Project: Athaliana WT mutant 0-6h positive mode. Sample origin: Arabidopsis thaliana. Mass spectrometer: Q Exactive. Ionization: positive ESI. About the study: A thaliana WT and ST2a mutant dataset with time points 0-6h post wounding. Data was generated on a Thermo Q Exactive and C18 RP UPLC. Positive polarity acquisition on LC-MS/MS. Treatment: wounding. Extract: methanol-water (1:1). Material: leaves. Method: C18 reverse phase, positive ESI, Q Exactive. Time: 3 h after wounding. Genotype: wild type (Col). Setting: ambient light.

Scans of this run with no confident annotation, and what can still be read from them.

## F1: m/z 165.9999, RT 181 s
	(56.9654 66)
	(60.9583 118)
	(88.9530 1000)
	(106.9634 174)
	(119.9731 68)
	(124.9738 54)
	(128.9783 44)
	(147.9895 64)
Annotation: Likely inorganic or metal-containing ion. Confidence 0.80.

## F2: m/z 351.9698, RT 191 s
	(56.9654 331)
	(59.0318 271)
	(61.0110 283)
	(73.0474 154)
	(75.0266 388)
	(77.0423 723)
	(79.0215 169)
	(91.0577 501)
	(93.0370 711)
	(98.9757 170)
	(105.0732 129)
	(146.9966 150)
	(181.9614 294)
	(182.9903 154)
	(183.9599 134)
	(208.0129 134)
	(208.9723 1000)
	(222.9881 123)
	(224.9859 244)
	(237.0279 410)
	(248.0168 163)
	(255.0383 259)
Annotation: No annotation.

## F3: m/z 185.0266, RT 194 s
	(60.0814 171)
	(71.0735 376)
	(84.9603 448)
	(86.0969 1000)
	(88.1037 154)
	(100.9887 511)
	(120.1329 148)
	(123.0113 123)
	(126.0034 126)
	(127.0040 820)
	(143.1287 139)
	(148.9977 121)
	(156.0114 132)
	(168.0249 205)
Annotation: No confident match or formula.
